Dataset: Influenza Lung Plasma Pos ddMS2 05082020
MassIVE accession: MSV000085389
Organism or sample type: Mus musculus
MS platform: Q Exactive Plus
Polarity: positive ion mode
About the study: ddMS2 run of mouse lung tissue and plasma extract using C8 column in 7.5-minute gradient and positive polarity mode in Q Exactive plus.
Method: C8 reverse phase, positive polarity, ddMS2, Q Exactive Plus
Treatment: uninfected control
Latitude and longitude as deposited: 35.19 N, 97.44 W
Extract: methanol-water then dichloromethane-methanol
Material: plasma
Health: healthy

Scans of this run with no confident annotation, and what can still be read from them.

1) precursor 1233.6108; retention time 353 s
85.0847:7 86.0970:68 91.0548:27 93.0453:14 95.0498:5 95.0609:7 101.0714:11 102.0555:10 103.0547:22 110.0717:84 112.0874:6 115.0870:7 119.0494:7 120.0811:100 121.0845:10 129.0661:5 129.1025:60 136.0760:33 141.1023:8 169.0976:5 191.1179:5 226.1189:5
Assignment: By mass alone: 129.0661 C5H9N2O2+, 120.0811 C8H10N+, 115.0870 C5H11N2O+, 112.0874 C5H10N3+, 110.0717 C5H8N3+, 103.0547 C8H7+, 102.0555 C4H8NO2+, 101.0714 C4H9N2O+, 95.0609 C5H7N2+, 95.0498 C6H7O+, 93.0453 C5H5N2+, 91.0548 C7H7+, 86.0970 C5H12N+. Commonly read as 120.0811 (phenylalanine immonium), 110.0717 (histidine immonium), 91.0548 (benzyl or tropylium), though other structures fit.

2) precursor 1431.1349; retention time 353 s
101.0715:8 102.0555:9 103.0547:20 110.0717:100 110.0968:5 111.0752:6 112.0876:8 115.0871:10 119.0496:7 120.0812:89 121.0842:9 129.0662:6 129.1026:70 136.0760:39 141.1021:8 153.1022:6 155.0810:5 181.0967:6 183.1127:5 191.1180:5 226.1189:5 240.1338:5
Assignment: By mass alone: 129.0662 C5H9N2O2+, 120.0812 C8H10N+, 115.0871 C5H11N2O+, 110.0968 C7H12N+, 110.0717 C5H8N3+, 103.0547 C8H7+, 102.0555 C4H8NO2+, 101.0715 C4H9N2O+. Commonly read as 120.0812 (phenylalanine immonium), 110.0717 (histidine immonium), though other structures fit.

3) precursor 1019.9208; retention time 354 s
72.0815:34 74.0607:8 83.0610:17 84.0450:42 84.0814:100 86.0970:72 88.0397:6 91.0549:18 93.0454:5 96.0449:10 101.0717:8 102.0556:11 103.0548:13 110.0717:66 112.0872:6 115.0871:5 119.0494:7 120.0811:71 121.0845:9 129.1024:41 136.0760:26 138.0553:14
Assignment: By mass alone: 120.0811 C8H10N+, 115.0871 C5H11N2O+, 112.0872 C5H10N3+, 110.0717 C5H8N3+, 103.0548 C8H7+, 102.0556 C4H8NO2+, 101.0717 C4H9N2O+, 96.0449 C5H6NO+, 93.0454 C5H5N2+, 91.0549 C7H7+, 88.0397 C3H6NO2+, 86.0970 C5H12N+, 84.0814 C5H10N+, 84.0450 C4H6NO+, 83.0610 C4H7N2+, 74.0607 C3H8NO+, 72.0815 C4H10N+. Commonly read as 120.0811 (phenylalanine immonium), 110.0717 (histidine immonium), 91.0549 (benzyl or tropylium), though other structures fit.

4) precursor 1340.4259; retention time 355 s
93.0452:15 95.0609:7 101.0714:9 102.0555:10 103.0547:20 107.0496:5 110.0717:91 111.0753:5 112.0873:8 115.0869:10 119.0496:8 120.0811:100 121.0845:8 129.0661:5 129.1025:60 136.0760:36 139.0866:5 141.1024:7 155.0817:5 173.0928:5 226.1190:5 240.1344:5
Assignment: By mass alone: 129.0661 C5H9N2O2+, 120.0811 C8H10N+, 115.0869 C5H11N2O+, 112.0873 C5H10N3+, 110.0717 C5H8N3+, 103.0547 C8H7+, 102.0555 C4H8NO2+, 101.0714 C4H9N2O+, 95.0609 C5H7N2+, 93.0452 C5H5N2+. Commonly read as 120.0811 (phenylalanine immonium), 110.0717 (histidine immonium), though other structures fit.

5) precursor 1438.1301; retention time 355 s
101.0714:8[C4H9N2O+] 102.0554:10[C4H8NO2+] 103.0547:19[C8H7+] 110.0717:100[C5H8N3+] 111.0754:6 112.0873:8[C5H10N3+] 115.0870:9[C5H11N2O+] 119.0495:8 120.0811:95[C8H10N+] 121.0844:8 129.0661:6[C5H9N2O2+] 129.1025:66[C6H13N2O+] 130.0652:6[C9H8N+] 136.0760:41[C8H10NO+] 139.0869:8[C7H11N2O+] 141.1025:10[C7H13N2O+] 152.1433:6[C10H18N+] 155.0820:7[C7H11N2O2+] 169.0973:5[C8H13N2O2+] 181.0963:6 221.1032:5 240.1340:6
Assignment: A weak lead: SM 34:1;O3, C39H79N2O7P, [2M+H]+. This ion alone may not settle the call. Estimated probability 0.56.

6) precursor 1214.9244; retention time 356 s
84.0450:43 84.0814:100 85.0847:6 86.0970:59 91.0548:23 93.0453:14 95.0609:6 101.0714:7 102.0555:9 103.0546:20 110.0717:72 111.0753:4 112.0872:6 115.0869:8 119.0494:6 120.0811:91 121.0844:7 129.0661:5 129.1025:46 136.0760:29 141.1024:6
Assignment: By mass alone: 129.0661 C5H9N2O2+, 120.0811 C8H10N+, 115.0869 C5H11N2O+, 112.0872 C5H10N3+, 110.0717 C5H8N3+, 103.0546 C8H7+, 102.0555 C4H8NO2+, 101.0714 C4H9N2O+, 95.0609 C5H7N2+, 93.0453 C5H5N2+, 91.0548 C7H7+, 86.0970 C5H12N+, 84.0814 C5H10N+, 84.0450 C4H6NO+. Commonly read as 120.0811 (phenylalanine immonium), 110.0717 (histidine immonium), 91.0548 (benzyl or tropylium), though other structures fit.

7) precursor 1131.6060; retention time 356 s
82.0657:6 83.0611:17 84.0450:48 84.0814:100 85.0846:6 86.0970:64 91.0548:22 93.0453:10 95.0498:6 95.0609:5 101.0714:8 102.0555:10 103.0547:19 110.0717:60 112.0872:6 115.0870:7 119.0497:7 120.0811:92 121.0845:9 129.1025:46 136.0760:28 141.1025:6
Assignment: By mass alone: 120.0811 C8H10N+, 115.0870 C5H11N2O+, 112.0872 C5H10N3+, 110.0717 C5H8N3+, 103.0547 C8H7+, 102.0555 C4H8NO2+, 101.0714 C4H9N2O+, 95.0609 C5H7N2+, 95.0498 C6H7O+, 93.0453 C5H5N2+, 91.0548 C7H7+, 86.0970 C5H12N+, 84.0814 C5H10N+, 84.0450 C4H6NO+, 83.0611 C4H7N2+, 82.0657 C5H8N+. Commonly read as 120.0811 (phenylalanine immonium), 110.0717 (histidine immonium), 91.0548 (benzyl or tropylium), though other structures fit.

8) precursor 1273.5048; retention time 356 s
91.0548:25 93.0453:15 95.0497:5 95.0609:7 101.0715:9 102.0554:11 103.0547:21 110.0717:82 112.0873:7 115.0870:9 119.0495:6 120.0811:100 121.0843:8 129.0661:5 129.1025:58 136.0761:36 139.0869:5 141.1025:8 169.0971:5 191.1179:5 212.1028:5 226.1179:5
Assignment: By mass alone: 120.0811 C8H10N+, 115.0870 C5H11N2O+, 112.0873 C5H10N3+, 110.0717 C5H8N3+, 103.0547 C8H7+, 102.0554 C4H8NO2+, 101.0715 C4H9N2O+, 95.0609 C5H7N2+, 95.0497 C6H7O+, 93.0453 C5H5N2+, 91.0548 C7H7+. Commonly read as 120.0811 (phenylalanine immonium), 110.0717 (histidine immonium), 91.0548 (benzyl or tropylium), though other structures fit.

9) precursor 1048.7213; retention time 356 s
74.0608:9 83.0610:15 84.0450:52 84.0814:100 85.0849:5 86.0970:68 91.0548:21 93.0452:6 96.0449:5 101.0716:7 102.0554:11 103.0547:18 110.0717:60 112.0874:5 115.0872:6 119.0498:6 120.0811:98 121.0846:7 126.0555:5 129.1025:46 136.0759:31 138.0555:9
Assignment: By mass alone: 138.0555 C7H8NO2+, 120.0811 C8H10N+, 115.0872 C5H11N2O+, 110.0717 C5H8N3+, 103.0547 C8H7+, 102.0554 C4H8NO2+, 101.0716 C4H9N2O+, 93.0452 C5H5N2+, 91.0548 C7H7+, 86.0970 C5H12N+, 84.0814 C5H10N+, 84.0450 C4H6NO+, 83.0610 C4H7N2+, 74.0608 C3H8NO+. Commonly read as 120.0811 (phenylalanine immonium), 110.0717 (histidine immonium), 91.0548 (benzyl or tropylium), though other structures fit.

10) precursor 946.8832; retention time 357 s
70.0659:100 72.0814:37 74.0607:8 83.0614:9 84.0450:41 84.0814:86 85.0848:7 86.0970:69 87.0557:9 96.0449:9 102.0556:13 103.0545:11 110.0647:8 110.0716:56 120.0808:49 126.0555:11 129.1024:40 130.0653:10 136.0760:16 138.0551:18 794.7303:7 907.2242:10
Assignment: By mass alone: 130.0653 C9H8N+, 126.0555 C6H8NO2+, 120.0808 C8H10N+, 110.0716 C5H8N3+, 103.0545 C8H7+, 102.0556 C4H8NO2+, 96.0449 C5H6NO+, 87.0557 C3H7N2O+, 86.0970 C5H12N+, 84.0814 C5H10N+, 84.0450 C4H6NO+, 83.0614 C4H7N2+, 74.0607 C3H8NO+, 72.0814 C4H10N+, 70.0659 C4H8N+. Commonly read as 120.0808 (phenylalanine immonium), 110.0716 (histidine immonium), 86.0970 (leucine or isoleucine immonium), though other structures fit.

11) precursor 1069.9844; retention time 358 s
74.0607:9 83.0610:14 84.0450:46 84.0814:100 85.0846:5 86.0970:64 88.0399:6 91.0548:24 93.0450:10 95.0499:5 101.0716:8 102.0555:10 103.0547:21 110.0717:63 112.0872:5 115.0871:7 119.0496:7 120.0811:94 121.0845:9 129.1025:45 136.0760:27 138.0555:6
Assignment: By mass alone: 138.0555 C7H8NO2+, 120.0811 C8H10N+, 115.0871 C5H11N2O+, 110.0717 C5H8N3+, 103.0547 C8H7+, 102.0555 C4H8NO2+, 101.0716 C4H9N2O+, 93.0450 C5H5N2+, 91.0548 C7H7+, 88.0399 C3H6NO2+, 86.0970 C5H12N+, 84.0814 C5H10N+, 84.0450 C4H6NO+, 83.0610 C4H7N2+, 74.0607 C3H8NO+. Commonly read as 120.0811 (phenylalanine immonium), 110.0717 (histidine immonium), 91.0548 (benzyl or tropylium), though other structures fit.

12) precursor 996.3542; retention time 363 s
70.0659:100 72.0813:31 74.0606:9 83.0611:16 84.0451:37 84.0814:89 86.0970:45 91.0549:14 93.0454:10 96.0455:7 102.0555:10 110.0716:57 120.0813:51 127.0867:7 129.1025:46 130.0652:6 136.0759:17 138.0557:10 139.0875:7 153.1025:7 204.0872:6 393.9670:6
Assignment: By mass alone: 139.0875 C7H11N2O+, 138.0557 C7H8NO2+, 130.0652 C9H8N+, 120.0813 C8H10N+, 110.0716 C5H8N3+, 102.0555 C4H8NO2+, 96.0455 C5H6NO+, 93.0454 C5H5N2+, 91.0549 C7H7+, 86.0970 C5H12N+, 84.0814 C5H10N+, 84.0451 C4H6NO+, 83.0611 C4H7N2+, 74.0606 C3H8NO+, 72.0813 C4H10N+, 70.0659 C4H8N+. Commonly read as 120.0813 (phenylalanine immonium), 110.0716 (histidine immonium), 86.0970 (leucine or isoleucine immonium), though other structures fit.

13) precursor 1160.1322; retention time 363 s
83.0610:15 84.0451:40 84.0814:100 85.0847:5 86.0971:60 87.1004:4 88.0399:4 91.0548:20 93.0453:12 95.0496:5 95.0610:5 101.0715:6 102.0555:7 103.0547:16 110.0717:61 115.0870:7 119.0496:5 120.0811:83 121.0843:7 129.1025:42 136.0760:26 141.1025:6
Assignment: By mass alone: 120.0811 C8H10N+, 115.0870 C5H11N2O+, 110.0717 C5H8N3+, 103.0547 C8H7+, 102.0555 C4H8NO2+, 101.0715 C4H9N2O+, 95.0496 C6H7O+, 93.0453 C5H5N2+, 91.0548 C7H7+, 86.0971 C5H12N+, 84.0814 C5H10N+, 84.0451 C4H6NO+, 83.0610 C4H7N2+. Commonly read as 120.0811 (phenylalanine immonium), 110.0717 (histidine immonium), 91.0548 (benzyl or tropylium), though other structures fit.

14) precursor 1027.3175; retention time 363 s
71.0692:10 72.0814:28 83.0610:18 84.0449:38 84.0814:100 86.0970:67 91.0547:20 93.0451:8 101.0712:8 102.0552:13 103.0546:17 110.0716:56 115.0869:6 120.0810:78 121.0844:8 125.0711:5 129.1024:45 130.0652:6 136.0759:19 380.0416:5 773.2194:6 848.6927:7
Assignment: By mass alone: 130.0652 C9H8N+, 120.0810 C8H10N+, 115.0869 C5H11N2O+, 110.0716 C5H8N3+, 103.0546 C8H7+, 102.0552 C4H8NO2+, 101.0712 C4H9N2O+, 93.0451 C5H5N2+, 91.0547 C7H7+, 86.0970 C5H12N+, 84.0814 C5H10N+, 84.0449 C4H6NO+, 83.0610 C4H7N2+, 72.0814 C4H10N+. Commonly read as 120.0810 (phenylalanine immonium), 110.0716 (histidine immonium), 91.0547 (benzyl or tropylium), though other structures fit.
